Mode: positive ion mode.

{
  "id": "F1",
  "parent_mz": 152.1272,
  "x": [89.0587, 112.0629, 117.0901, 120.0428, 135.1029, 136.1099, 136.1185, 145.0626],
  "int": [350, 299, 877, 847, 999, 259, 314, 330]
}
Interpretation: Tentative composition C6H18NO3+. This scan alone may not settle the call. Confidence 0.73. RT = 4.1 min.
Peak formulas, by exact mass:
  135.1029: C6H15O3+ (loss of NH3)
  117.0901: C6H13O2+ (loss of H2O + NH3)
  89.0587: C4H9O2+ (loss of C2H9NO)
Structure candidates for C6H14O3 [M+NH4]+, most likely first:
  1,1'-oxydi-2-propanol, CC(O)COCC(C)O: 0.11
  poly(propylene glycol) macromolecule, CC(O)COC(C)CO: 0.08
  3-(3-hydroxypropoxy)propan-1-ol, OCCCOCCCO: 0.05
  none of these: 0.76

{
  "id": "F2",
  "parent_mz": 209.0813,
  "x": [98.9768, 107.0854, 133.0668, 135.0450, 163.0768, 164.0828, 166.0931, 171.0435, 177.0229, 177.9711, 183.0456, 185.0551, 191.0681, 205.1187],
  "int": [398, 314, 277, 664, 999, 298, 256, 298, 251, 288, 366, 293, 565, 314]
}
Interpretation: The ion is C11H13O4+. RT = 4.0 min

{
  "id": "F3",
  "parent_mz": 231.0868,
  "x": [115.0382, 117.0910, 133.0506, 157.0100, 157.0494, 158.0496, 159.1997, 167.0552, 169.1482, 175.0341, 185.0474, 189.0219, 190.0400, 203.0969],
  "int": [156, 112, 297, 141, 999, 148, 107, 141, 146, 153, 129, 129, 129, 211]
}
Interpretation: Tentative composition C10H15O6+. Another ion of the same compound would help confirm this. Confidence 0.68. RT = 3.9 min.
Peak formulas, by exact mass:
  167.0552: C5H11O6+ (loss of C5H4)
  157.0494: C7H9O4+ (loss of C3H6O2)
  133.0506: C5H9O4+ (loss of C5H6O2)
  117.0910: C6H13O2+
  115.0382: C5H7O3+

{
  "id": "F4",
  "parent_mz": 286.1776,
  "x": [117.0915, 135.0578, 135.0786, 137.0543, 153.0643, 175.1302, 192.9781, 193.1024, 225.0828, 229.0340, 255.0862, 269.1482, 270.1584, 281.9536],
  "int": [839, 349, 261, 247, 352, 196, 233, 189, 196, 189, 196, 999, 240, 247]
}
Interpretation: Formula candidates: C13H24N3O4+ (score 0.78, explains 52%). Top candidate: [M+H]+ of C13H23N3O4. If C13H24N3O4+: main product ions: 269.1482 C13H21N2O4+, 153.0643 C7H9N2O2+, 137.0543 C3H9N2O4+, 117.0915 C6H13O2+. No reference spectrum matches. RT = 4.2 min

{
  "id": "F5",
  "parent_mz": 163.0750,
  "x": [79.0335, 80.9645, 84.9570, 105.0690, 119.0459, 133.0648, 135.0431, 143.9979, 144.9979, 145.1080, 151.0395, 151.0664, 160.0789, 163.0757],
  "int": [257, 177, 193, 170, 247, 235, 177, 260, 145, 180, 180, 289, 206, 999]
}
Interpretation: The ion is C10H11O2+. This scan alone may not settle the call. Some main peaks are unassigned, so the spectrum may be mixed. RT = 4.0 min

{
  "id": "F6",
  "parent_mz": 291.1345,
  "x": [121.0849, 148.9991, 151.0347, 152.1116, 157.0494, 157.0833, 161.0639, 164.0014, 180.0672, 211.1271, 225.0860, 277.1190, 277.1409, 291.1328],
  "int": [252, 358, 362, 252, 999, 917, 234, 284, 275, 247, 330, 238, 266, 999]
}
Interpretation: Tentative composition C15H19N2O4+. RT = 4.1 min

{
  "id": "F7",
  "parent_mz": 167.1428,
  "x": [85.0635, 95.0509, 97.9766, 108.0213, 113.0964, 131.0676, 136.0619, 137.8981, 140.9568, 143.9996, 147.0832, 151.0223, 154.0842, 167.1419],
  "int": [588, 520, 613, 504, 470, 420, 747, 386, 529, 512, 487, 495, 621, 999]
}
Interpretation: The ion is C11H19O+. This scan alone may not settle the call. Some main peaks are unassigned, so the spectrum may be mixed. RT = 4.1 min

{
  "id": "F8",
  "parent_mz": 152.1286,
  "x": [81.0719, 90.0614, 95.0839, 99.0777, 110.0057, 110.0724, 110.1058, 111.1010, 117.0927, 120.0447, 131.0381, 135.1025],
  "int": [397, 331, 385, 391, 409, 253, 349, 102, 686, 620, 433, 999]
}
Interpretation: Tentative composition C6H18NO3+. This scan alone may not settle the call. Some main peaks are unassigned, so the spectrum may be mixed. RT = 4.2 min

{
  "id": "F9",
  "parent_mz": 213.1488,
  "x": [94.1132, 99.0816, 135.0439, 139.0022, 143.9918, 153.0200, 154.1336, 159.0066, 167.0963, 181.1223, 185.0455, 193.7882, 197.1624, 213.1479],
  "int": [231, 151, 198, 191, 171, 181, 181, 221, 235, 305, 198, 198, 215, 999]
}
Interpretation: The ion is C12H21O3+. This scan alone may not settle the call. Some main peaks are unassigned, so the spectrum may be mixed. RT = 4.2 min

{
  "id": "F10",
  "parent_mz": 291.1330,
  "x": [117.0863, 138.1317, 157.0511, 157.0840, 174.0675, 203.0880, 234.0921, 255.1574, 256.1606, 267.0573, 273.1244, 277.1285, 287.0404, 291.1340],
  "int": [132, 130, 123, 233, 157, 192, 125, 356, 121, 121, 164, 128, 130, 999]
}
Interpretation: Mass differences fit HCl to 255.1574. No confident formula. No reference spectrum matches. RT = 4.2 min

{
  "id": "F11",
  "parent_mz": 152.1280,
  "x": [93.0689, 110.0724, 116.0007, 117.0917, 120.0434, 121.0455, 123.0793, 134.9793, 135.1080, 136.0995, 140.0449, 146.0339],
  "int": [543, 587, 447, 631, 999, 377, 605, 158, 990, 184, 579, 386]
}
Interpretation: Tentative composition C6H18NO3+. This scan alone may not settle the call. Some main peaks are unassigned, so the spectrum may be mixed. RT = 4.2 min

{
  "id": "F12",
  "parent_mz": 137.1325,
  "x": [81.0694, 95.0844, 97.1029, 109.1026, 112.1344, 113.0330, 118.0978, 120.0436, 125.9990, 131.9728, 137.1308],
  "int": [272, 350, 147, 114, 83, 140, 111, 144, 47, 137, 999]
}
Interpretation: Mass differences fit C3H6 to 95.0844, C4H8 to 81.0694. No confident formula. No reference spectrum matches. RT = 3.9 min

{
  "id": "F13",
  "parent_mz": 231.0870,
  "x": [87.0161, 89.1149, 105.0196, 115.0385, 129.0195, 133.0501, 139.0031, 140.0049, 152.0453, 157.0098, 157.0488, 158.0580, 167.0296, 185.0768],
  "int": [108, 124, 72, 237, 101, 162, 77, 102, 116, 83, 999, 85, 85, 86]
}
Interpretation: Tentative composition C10H15O6+. Another ion of the same compound would help confirm this. Confidence 0.66. RT = 4.0 min.
Peak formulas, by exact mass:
  157.0488: C7H9O4+ (loss of C3H6O2)
  133.0501: C5H9O4+ (loss of C5H6O2)
  129.0195: C5H5O4+
  115.0385: C5H7O3+

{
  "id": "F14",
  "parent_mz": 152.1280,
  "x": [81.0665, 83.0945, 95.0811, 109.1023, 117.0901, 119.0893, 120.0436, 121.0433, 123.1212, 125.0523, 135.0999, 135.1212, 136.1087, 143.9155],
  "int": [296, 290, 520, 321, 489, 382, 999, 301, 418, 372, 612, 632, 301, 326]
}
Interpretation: Tentative composition C6H18NO3+. This scan alone may not settle the call. Some main peaks are unassigned, so the spectrum may be mixed. RT = 4.1 min

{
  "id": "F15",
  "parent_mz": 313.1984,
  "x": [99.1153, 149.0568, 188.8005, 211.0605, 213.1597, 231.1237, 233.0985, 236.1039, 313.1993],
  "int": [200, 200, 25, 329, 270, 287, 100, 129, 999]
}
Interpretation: Tentative composition C15H30NaO5+. Another ion of the same compound would help confirm this. RT = 4.2 min

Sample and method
Species named by the depositors: Homo sapiens
MS platform: maXis
Study design: Personal beauty products brought in by volunteers were analysed by LC-MS/MS to catalogue ingredients that later appear on skin. The products were sampled before the study (T0) and when volunteers returned to their normal routine (weeks 7-9). Each run is one product from one volunteer.
Run details: method: UPLC-Q-TOF maXis positive mode; material: personal beauty product
Dataset: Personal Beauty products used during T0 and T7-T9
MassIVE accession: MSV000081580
